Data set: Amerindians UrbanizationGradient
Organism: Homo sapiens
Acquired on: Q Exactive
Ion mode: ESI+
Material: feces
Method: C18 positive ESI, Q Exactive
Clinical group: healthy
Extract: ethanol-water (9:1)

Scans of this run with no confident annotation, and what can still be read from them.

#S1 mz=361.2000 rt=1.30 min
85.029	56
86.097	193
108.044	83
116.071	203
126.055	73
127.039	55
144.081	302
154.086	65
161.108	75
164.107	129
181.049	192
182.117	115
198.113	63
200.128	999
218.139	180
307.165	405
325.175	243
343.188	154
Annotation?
Fragments with one fitting formula: 164.107 C10H14NO+, 161.108 C10H13N2+, 144.081 C10H10N+, 116.071 C5H10NO2+, 86.097 C5H12N+, 85.029 C4H5O2+. Possible markers: 86.097 (leucine or isoleucine immonium).

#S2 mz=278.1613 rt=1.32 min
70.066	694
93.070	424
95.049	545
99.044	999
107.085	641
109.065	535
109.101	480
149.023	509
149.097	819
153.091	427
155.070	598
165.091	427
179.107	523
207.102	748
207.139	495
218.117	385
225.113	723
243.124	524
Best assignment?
Best ion formula, uncertain: C12H24NO6+.
Peak assignments: 93.070 = C7H9+ (C5H15NO6 lost); 95.049 = C6H7O+ (C6H17NO5 lost); 99.044 = C5H7O2+ (C7H17NO4 lost); 107.085 = C8H11+ (C4H13NO6 lost); 109.065 = C7H9O+ (C5H15NO5 lost); 109.101 = C8H13+ (C4H11NO6 lost); 149.023 = C8H5O3+ (C4H19NO3 lost); 153.091 = C9H13O2+ (C3H11NO4 lost); 165.091 = C10H13O2+ (C2H11NO4 lost); 179.107 = C11H15O2+ (CH9NO4 lost); 207.102 = C12H15O3+ (H9NO3 lost); 225.113 = C12H17O4+ (2 H2O + NH3 lost); 243.124 = C12H19O5+ (H2O + NH3 lost)

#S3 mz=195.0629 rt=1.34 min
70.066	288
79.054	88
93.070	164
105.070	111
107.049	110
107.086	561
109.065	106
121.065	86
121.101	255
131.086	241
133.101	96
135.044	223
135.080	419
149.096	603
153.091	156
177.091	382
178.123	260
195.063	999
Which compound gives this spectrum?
Fragments with one fitting formula: 93.070 C7H9+, 79.054 C6H7+.

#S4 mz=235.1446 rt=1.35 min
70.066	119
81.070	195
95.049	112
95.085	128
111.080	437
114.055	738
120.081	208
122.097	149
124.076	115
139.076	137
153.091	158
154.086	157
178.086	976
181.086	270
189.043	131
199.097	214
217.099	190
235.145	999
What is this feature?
Best ion formula, uncertain: C13H19N2O2+. A better scan would help confirm this.
Peak assignments: 70.066 = C4H8N+ (C9H11NO2 lost); 81.070 = C6H9+ (C7H10N2O2 lost); 95.049 = C6H7O+ (C7H12N2O lost); 95.085 = C7H11+ (C6H8N2O2 lost); 111.080 = C7H11O+ (C6H8N2O lost); 114.055 = C5H8NO2+ (C8H11N lost); 120.081 = C8H10N+ (C5H9NO2 lost); 122.097 = C8H12N+ (C5H7NO2 lost); 124.076 = C7H10NO+ (C6H9NO lost); 139.076 = C8H11O2+ (C5H8N2 lost); 153.091 = C9H13O2+ (C4H6N2 lost); 154.086 = C8H12NO2+ (C5H7N lost); 178.086 = C10H12NO2+ (C3H7N lost); 235.145 = C13H19N2O2+ (precursor)

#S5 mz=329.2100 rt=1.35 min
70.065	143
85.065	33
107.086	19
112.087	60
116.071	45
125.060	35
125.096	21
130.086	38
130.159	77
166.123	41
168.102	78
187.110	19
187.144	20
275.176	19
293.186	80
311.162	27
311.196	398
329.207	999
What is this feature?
Best ion formula, uncertain: C16H29N2O5+.
Peak assignments: 70.065 = C4H8N+; 85.065 = C5H9O+; 107.086 = C8H11+; 116.071 = C5H10NO2+; 125.060 = C7H9O2+; 130.086 = C6H12NO2+ (C10H17NO3 lost); 130.159 = C8H20N+ (C8H9NO5 lost); 166.123 = C10H16NO+ (C6H13NO4 lost); 168.102 = C9H14NO2+ (C7H15NO3 lost); 187.144 = C9H19N2O2+ (C7H10O3 lost); 275.176 = C16H23N2O2+ (3 H2O lost); 293.186 = C16H25N2O3+ (2 H2O lost); 311.196 = C16H27N2O4+ (H2O lost); 329.207 = C16H29N2O5+ (precursor)

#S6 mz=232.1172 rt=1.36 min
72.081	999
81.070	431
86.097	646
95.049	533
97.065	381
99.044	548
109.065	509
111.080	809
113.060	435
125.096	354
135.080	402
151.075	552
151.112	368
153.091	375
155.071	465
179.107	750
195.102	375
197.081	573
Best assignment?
Best ion formula, uncertain: C10H18NO5+.
Candidates for C10H14O5 [M+NH4]+, with the chance of each: Decarestrictine B, CC1CC2OC2C(O)CC(=O)CC(=O)O1: 0.10; something else: 0.90
Peak assignments: 72.081 = C4H10N+ (C6H8O5 lost); 81.070 = C6H9+ (C4H9NO5 lost); 86.097 = C5H12N+ (C5H6O5 lost); 95.049 = C6H7O+ (C4H11NO4 lost); 97.065 = C6H9O+ (C4H9NO4 lost); 99.044 = C5H7O2+ (C5H11NO3 lost); 109.065 = C7H9O+ (C3H9NO4 lost); 111.080 = C7H11O+ (C3H7NO4 lost); 113.060 = C6H9O2+ (C4H9NO3 lost); 151.075 = C9H11O2+ (CH7NO3 lost); 153.091 = C9H13O2+ (CH5NO3 lost); 155.071 = C8H11O3+ (C2H7NO2 lost); 197.081 = C10H13O4+ (H2O + NH3 lost)

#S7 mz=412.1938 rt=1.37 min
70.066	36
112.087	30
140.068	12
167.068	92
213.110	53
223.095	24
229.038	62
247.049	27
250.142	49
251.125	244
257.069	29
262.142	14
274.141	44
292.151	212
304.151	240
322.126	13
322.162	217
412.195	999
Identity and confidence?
Best ion formula, uncertain: C20H30NO8+.
Peak assignments: 70.066 = C4H8N+; 412.195 = C20H30NO8+ (precursor)

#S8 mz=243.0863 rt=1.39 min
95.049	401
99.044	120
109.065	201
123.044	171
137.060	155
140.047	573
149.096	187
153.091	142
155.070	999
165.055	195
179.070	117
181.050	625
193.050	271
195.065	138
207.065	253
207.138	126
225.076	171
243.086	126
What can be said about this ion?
[M+H]+ of C11H14O6; best candidate, uncertain: 2,3-dihydroxy-1-(4-hydroxy-3,5-dimethoxyphenyl)propan-1-one, COc1cc(C(=O)C(O)CO)cc(OC)c1O.
Candidates for C11H14O6 [M+H]+, with the chance of each: 2,3-dihydroxy-1-(4-hydroxy-3,5-dimethoxyphenyl)propan-1-one, COc1cc(C(=O)C(O)CO)cc(OC)c1O: 0.60; methyl 2-hydroxy-2-(4-hydroxy-3,5-dimethoxyphenyl)acetate, COC(=O)C(O)c1cc(OC)c(O)c(OC)c1: 0.03; something else: 0.37
Peak assignments: 95.049 = C6H7O+ (C5H8O5 lost); 99.044 = C5H7O2+ (C6H8O4 lost); 109.065 = C7H9O+ (C4H6O5 lost); 123.044 = C7H7O2+ (C4H8O4 lost); 137.060 = C8H9O2+ (C3H6O4 lost); 140.047 = C7H8O3+•; 153.091 = C9H13O2+ (C2H2O4 lost); 155.070 = C8H11O3+ (C3H4O3 lost); 165.055 = C9H9O3+ (C2H6O3 lost); 179.070 = C10H11O3+ (CH2O2 + H2O lost); 181.050 = C9H9O4+ (C2H6O2 lost); 193.050 = C10H9O4+ (CH6O2 lost); 195.065 = C10H11O4+ (CH4O2 lost); 207.065 = C11H11O4+ (2 H2O lost); 225.076 = C11H13O5+ (H2O lost); 243.086 = C11H15O6+ (precursor)

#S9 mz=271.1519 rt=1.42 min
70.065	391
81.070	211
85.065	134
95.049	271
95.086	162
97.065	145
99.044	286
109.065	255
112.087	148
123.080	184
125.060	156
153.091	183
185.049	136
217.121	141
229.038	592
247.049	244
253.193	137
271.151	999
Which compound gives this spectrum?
Mass differences fit 3 H2O to 217.121. Fragments with one fitting formula: 95.086 C7H11+, 85.065 C5H9O+, 81.070 C6H9+, 70.065 C4H8N+. Possible markers: 70.065 (proline immonium).

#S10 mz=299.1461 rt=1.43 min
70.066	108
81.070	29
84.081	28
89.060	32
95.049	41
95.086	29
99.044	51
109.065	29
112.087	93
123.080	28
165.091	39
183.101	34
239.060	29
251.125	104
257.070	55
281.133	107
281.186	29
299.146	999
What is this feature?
Fragments with one fitting formula: 109.065 C7H9O+, 99.044 C5H7O2+, 95.086 C7H11+, 95.049 C6H7O+, 89.060 C4H9O2+, 84.081 C5H10N+, 81.070 C6H9+, 70.066 C4H8N+. Possible markers: 89.060 (polyethylene glycol unit), 84.081 (lysine or pipecolate immonium), 70.066 (proline immonium).

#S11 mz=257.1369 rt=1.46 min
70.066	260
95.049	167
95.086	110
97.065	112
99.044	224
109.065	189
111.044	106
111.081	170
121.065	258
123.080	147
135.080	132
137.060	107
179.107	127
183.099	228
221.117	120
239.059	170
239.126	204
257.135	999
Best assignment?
Mass differences fit H2O to 239.126, 2 H2O to 221.117. Fragments with one fitting formula: 111.081 C7H11O+, 109.065 C7H9O+, 97.065 C6H9O+, 95.086 C7H11+, 95.049 C6H7O+, 70.066 C4H8N+. Possible markers: 70.066 (proline immonium).

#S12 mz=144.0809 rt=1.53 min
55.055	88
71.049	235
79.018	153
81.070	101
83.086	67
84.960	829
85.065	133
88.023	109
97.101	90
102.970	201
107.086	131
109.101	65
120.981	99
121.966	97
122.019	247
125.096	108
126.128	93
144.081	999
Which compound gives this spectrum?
Best ion formula, uncertain: C10H10N+. A better scan would help confirm this. Much of the strong signal is not assigned to this ion.

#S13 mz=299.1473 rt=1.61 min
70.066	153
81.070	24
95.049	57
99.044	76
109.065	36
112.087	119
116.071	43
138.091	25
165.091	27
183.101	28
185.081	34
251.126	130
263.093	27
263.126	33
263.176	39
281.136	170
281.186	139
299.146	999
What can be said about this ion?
Mass differences fit H2O to 281.136, 2 H2O to 263.126. Fragments with one fitting formula: 116.071 C5H10NO2+, 109.065 C7H9O+, 99.044 C5H7O2+, 95.049 C6H7O+, 81.070 C6H9+, 70.066 C4H8N+. Possible markers: 70.066 (proline immonium).

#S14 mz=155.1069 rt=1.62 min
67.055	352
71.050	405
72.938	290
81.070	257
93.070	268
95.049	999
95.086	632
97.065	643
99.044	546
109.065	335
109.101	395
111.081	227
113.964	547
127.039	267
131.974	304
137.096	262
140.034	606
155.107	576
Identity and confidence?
C9H15O2+; most likely C9H14O2 as [M+H]+. No structure assigned.
Peak assignments: 67.055 = C5H7+ (C4H8O2 lost); 71.050 = C4H7O+ (C5H8O lost); 81.070 = C6H9+ (C3H6O2 lost); 93.070 = C7H9+ (C2H6O2 lost); 95.049 = C6H7O+ (C3H8O lost); 95.086 = C7H11+ (C2H4O2 lost); 97.065 = C6H9O+ (C3H6O lost); 99.044 = C5H7O2+ (C4H8 lost); 109.065 = C7H9O+ (C2H6O lost); 109.101 = C8H13+ (CH2O2 lost); 111.081 = C7H11O+ (C2H4O lost); 137.096 = C9H13O+ (H2O lost); 155.107 = C9H15O2+ (precursor)

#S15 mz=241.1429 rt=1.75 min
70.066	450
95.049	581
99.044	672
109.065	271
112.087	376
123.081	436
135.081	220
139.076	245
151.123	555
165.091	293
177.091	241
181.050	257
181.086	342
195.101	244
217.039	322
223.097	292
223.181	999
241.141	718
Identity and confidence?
Mass differences fit C2H6O to 195.101. Fragments with one fitting formula: 151.123 C9H15N2+, 109.065 C7H9O+, 99.044 C5H7O2+, 70.066 C4H8N+. Possible markers: 70.066 (proline immonium).
